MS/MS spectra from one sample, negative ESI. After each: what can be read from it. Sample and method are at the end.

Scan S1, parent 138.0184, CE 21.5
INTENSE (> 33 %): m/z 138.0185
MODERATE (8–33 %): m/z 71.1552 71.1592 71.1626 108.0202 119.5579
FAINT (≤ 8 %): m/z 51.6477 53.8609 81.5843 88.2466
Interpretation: Reads as inorganic or metal-containing ion. A better scan would help confirm this. Confidence 0.78. It comes off at 38.7 min.

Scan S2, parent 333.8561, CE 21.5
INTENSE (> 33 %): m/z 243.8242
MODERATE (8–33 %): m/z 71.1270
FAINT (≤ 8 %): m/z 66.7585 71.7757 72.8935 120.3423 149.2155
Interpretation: Reads as inorganic or metal-containing ion. A better scan would help confirm this. Confidence 0.78. It comes off at 38.7 min.

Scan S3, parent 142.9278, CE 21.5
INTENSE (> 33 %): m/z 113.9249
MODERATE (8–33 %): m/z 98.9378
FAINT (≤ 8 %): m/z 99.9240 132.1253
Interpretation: Reads as inorganic or metal-containing ion. Confidence 0.80. It comes off at 38.7 min.

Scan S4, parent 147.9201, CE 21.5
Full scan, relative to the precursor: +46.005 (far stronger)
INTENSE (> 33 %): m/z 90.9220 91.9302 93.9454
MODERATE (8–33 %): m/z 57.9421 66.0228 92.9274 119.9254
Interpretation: Reads as inorganic or metal-containing ion. Confidence 0.80. It comes off at 38.7 min.

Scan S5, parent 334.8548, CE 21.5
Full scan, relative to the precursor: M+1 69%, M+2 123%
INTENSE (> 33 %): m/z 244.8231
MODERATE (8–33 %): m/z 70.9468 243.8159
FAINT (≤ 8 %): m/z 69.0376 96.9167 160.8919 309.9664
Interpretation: Reads as inorganic or metal-containing ion. Confidence 0.80. It comes off at 38.7 min.

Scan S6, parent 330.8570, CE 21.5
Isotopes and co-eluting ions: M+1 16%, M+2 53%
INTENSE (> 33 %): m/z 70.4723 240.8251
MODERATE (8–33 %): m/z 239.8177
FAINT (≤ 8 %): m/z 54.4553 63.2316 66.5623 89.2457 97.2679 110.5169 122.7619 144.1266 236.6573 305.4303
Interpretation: Reads as inorganic or metal-containing ion. A better scan would help confirm this. Confidence 0.78. It comes off at 38.7 min.

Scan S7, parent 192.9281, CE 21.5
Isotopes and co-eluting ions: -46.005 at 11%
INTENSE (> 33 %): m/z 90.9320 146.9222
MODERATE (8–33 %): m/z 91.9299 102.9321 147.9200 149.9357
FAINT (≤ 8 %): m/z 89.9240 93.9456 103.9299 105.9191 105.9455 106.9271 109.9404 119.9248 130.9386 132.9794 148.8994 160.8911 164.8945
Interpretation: Reads as inorganic or metal-containing ion. Confidence 0.80. It comes off at 38.7 min.

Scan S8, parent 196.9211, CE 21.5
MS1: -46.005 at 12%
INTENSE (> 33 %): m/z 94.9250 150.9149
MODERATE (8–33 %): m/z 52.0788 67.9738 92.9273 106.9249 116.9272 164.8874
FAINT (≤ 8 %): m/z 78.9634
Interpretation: Reads as inorganic or metal-containing ion. A better scan would help confirm this. Confidence 0.78. It comes off at 38.8 min.

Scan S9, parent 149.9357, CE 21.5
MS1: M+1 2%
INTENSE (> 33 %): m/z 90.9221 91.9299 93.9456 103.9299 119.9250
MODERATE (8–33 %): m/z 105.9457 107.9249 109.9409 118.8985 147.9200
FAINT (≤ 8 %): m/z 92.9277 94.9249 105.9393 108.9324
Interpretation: Reads as inorganic or metal-containing ion. Confidence 0.80. It comes off at 38.8 min.

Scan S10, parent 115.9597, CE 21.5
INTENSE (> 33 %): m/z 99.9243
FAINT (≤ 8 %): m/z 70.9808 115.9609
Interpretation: Reads as inorganic or metal-containing ion. A better scan would help confirm this. Confidence 0.78. The spectrum may be mixed. It comes off at 38.8 min.

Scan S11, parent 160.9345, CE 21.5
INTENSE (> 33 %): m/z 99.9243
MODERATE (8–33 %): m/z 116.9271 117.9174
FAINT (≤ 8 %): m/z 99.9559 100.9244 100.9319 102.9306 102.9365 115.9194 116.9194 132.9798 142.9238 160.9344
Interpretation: Reads as inorganic or metal-containing ion. Confidence 0.80. The spectrum may be mixed. It comes off at 38.8 min.

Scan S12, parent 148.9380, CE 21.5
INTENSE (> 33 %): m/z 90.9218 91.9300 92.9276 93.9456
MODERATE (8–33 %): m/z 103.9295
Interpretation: Reads as inorganic or metal-containing ion. Confidence 0.80. The spectrum may be mixed. It comes off at 38.8 min.

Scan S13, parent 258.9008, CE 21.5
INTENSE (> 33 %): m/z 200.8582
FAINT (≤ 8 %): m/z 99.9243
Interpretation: Reads as inorganic or metal-containing ion. A better scan would help confirm this. Confidence 0.78. It comes off at 38.8 min.

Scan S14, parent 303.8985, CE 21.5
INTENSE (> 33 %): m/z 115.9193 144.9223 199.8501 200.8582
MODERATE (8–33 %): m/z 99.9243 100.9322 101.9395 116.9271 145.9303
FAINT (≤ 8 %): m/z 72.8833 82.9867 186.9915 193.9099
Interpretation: Reads as inorganic or metal-containing ion. Confidence 0.80. It comes off at 38.8 min.

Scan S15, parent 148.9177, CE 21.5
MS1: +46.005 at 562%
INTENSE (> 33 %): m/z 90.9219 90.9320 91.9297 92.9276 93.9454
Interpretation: Reads as inorganic or metal-containing ion. Confidence 0.80. It comes off at 38.8 min.

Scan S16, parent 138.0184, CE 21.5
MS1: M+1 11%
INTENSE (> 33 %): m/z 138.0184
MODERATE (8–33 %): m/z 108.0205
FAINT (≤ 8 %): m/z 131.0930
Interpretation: Reads as inorganic or metal-containing ion. A better scan would help confirm this. Confidence 0.78. It comes off at 38.9 min.

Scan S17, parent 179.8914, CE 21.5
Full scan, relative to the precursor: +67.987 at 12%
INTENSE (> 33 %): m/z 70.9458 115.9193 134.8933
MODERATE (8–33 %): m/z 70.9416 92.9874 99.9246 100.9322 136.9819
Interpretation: Reads as inorganic or metal-containing ion. Confidence 0.80. It comes off at 38.9 min.

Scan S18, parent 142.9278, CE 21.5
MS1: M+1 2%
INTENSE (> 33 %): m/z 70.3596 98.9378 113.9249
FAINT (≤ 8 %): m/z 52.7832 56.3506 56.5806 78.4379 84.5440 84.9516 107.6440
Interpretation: Reads as inorganic or metal-containing ion. A better scan would help confirm this. Confidence 0.78. It comes off at 38.9 min.

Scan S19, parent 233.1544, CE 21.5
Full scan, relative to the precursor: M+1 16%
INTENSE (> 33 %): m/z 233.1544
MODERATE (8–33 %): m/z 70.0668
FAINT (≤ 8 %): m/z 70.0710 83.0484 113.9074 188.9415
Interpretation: Reads as inorganic or metal-containing ion. A better scan would help confirm this. Confidence 0.78. It comes off at 38.9 min.

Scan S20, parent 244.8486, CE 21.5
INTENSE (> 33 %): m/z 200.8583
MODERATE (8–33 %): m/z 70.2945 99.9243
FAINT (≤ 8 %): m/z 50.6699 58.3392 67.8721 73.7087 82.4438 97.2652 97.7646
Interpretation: Reads as inorganic or metal-containing ion. A better scan would help confirm this. Confidence 0.78. It comes off at 38.9 min.

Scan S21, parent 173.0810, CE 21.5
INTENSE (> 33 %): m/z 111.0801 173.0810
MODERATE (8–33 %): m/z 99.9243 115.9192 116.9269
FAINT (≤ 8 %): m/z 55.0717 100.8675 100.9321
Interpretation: Reads as inorganic or metal-containing ion. A better scan would help confirm this. Confidence 0.78. It comes off at 38.9 min.

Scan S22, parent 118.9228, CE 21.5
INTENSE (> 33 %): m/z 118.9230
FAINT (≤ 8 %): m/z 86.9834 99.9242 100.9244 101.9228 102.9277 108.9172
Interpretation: Reads as inorganic or metal-containing ion. Confidence 0.80. It comes off at 38.9 min.

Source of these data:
Sample origin: Solanum lycopersicum
Mass spectrometer: Thermo Q Exactive Plus Orbitrap
Material: roots
Extract: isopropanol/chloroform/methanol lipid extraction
Strain: Moneymaker
Method: C30 reversed phase, negative mode
Treatment: hypoxia (48 h waterlogging)
Run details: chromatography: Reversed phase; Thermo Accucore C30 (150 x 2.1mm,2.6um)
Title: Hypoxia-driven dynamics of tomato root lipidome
